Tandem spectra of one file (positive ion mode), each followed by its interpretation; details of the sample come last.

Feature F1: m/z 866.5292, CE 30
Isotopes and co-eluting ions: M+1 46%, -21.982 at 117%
# ++++ (50-100%)
162.9564 / 146.9824 [C2H5NaO4P+] / 86.0973 [C5H12N+]
# +++ (15-50%)
782.5746 / 740.4676 / 739.4709 [C39H73KO8P+ (C4H10NNaO2 lost)] / 723.4899 / 599.5009 / 577.5164
# ++ (4-15%)
760.9080 / 627.6562 / 562.4802 / 248.7757 / 190.0499 [C10H8NO3+] / 185.0981 / 109.1021 [C8H13+] / 95.0862 [C7H11+] / 64.8882
Result: Tentative composition C43H83KNNaO10P+. This ion alone may not settle the call. Elutes at 34.7 min.

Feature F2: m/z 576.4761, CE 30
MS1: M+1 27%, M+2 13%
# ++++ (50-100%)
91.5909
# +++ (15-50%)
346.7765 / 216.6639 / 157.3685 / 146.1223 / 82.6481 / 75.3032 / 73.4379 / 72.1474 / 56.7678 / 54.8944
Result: Tentative composition C34H67KNO3+. This ion alone may not settle the call. Much of the strong signal is not assigned to this ion. Elutes at 34.9 min.

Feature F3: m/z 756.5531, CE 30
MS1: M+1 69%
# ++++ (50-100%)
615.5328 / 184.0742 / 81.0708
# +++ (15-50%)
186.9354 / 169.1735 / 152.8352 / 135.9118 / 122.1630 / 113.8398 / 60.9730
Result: Tentative composition C42H79NO8P+. Much of the strong signal is not assigned to this ion. Elutes at 35.0 min.

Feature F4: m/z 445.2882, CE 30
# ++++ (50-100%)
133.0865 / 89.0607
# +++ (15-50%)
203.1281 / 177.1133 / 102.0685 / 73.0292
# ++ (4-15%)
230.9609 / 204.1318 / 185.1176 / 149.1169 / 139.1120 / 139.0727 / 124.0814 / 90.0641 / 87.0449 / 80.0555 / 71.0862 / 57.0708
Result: Not annotated. Elutes at 34.7 min.

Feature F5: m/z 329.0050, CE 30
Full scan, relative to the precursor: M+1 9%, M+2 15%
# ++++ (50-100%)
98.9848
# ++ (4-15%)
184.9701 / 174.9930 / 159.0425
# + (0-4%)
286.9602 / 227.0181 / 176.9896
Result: Ranked ion formulas (unconfirmed): C6H11N4O8P2+ 0.12. Elutes at 34.8 min.

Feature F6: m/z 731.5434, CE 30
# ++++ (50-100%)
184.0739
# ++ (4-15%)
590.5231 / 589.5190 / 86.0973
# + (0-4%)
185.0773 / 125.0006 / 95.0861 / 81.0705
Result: Tentative composition C40H77NO8P+. The spectrum may be mixed. Elutes at 34.8 min.

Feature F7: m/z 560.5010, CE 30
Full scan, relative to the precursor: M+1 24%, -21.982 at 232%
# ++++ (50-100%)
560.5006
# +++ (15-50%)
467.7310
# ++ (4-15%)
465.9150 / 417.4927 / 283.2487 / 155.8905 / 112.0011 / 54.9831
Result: The ion is C34H67NNaO3+. This ion alone may not settle the call. Elutes at 34.9 min.

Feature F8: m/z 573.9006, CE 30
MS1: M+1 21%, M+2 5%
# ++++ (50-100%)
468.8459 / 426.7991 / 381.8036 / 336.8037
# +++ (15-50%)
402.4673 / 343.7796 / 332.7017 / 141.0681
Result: Likely inorganic or metal-containing ion. Elutes at 34.6 min.

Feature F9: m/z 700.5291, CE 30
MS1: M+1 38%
# ++++ (50-100%)
337.2759
# +++ (15-50%)
338.2767 / 280.3412 / 88.9168 / 87.9399 / 79.0190 [C5H3O+] / 61.0337
Result: Tentative composition C39H75NO7P+. This scan alone may not settle the call. Elutes at 34.8 min.

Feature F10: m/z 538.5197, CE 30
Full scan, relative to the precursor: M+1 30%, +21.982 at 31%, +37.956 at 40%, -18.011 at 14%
# ++++ (50-100%)
236.2377 [C16H30N+]
# ++ (4-15%)
301.0598 / 300.0640 / 299.0608 / 254.2486 [C16H32NO+] / 237.2409 / 224.2381 [C15H30N+]
# + (0-4%)
462.4616 / 432.9875 / 280.3316 / 167.0568 / 107.8606 / 98.9830 / 51.8990
Result: Likely formula C34H67NO3 ([M+H]+, ion C34H68NO3+). Likely class: Sphingolipids. This scan alone may not settle the call. Elutes at 34.8 min.

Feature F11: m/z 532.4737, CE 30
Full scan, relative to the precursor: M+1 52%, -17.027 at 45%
# ++++ (50-100%)
173.1334 [C13H17+] / 159.1176 [C12H15+] / 147.1175 [C11H15+] / 145.1015 [C11H13+] / 133.1022 [C10H13+] / 131.0860 [C10H11+] / 121.1021 [C9H13+] / 105.0706 [C8H9+] / 95.0864 [C7H11+] / 89.0609 / 69.0708 [C5H9+]
# +++ (15-50%)
229.1956 [C17H25+] / 187.1489 [C14H19+] / 185.1329 [C14H17+] / 161.1335 [C12H17+] / 109.1020 [C8H13+] / 93.0705 [C7H9+] / 81.0708 [C6H9+]
Result: Tentative composition C34H62NO3+. Elutes at 34.9 min.

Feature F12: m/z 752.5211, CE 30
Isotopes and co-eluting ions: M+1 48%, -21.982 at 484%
# ++++ (50-100%)
164.0089 [C2H8NNaO4P+] / 120.9670
# +++ (15-50%)
611.4992 / 590.5292 / 589.5219 [C38H69O4+ (C2H7NNaO4P lost)] / 570.5231 [C36H69NNaO2+ (C4H7O6P lost)] / 95.0861 [C7H11+] / 86.0967 [C5H12N+] / 67.0549 [C5H7+]
# ++ (4-15%)
223.2135 / 146.9813 [C2H5NaO4P+] / 135.1170 [C10H15+] / 109.1014 [C8H13+]
Result: Tentative composition C40H76NNaO8P+. Elutes at 34.8 min.

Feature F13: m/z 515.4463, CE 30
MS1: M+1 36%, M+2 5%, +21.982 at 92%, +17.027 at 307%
# ++++ (50-100%)
173.1329 [C13H17+] / 159.1175 [C12H15+] / 147.1173 [C11H15+] / 145.1017 [C11H13+] / 133.1018 [C10H13+] / 131.0863 [C10H11+] / 119.0863 [C9H11+] / 109.1023 [C8H13+] / 105.0709 [C8H9+] / 95.0862 [C7H11+] / 81.0708 [C6H9+] / 69.0709 [C5H9+]
# +++ (15-50%)
229.1959 [C17H25+] / 185.1329 [C14H17+] / 171.1179 [C13H15+] / 121.1016 [C9H13+] / 107.0864 [C8H11+] / 93.0711 [C7H9+]
Result: Tentative composition C34H59O3+. Elutes at 35.0 min.

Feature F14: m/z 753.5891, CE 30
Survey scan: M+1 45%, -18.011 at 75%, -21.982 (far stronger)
# ++++ (50-100%)
570.5231 [C36H69NNaO2+ (C5H14NO4P lost)]
# +++ (15-50%)
694.5159 [C38H74NNaO6P+ (C3H9N lost)] / 613.5170 / 571.5264 / 146.9825 [C2H5NaO4P+] / 86.0971 [C5H12N+]
# ++ (4-15%)
736.7462 / 705.2237 / 695.5190 / 357.8917 / 327.3368 / 327.2920 / 164.0092 [C2H8NNaO4P+] / 120.9669 / 100.0461 / 90.0248 / 57.0337 [C3H5O+]
Result: Probably SM 36:1;O2, C41H83N2O6P, as [M+Na]+. This ion alone may not settle the call. Elutes at 34.7 min.

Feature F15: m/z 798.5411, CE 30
# ++++ (50-100%)
184.0740
# +++ (15-50%)
162.9564 [C2H5KO4P+] / 146.9823 / 86.0974 [C5H12N+]
# ++ (4-15%)
625.5167 / 185.0770
# + (0-4%)
626.5232 / 603.5331 / 504.3467 / 125.0004 / 95.0861 / 71.0738
Result: Likely formula C42H82NO8P ([M+K]+, ion C42H82KNO8P+). Likely class: Glycerophospholipids. This scan alone may not settle the call. The spectrum may be mixed. Elutes at 34.9 min.

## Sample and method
Source given for the study: Reticulitermes speratus
Mass spectrometer: Q Exactive
Sample metadata: isolate: SMC_MT552; organism: Reticulitermes speratus; tissue: Soldier midgut content
Accession: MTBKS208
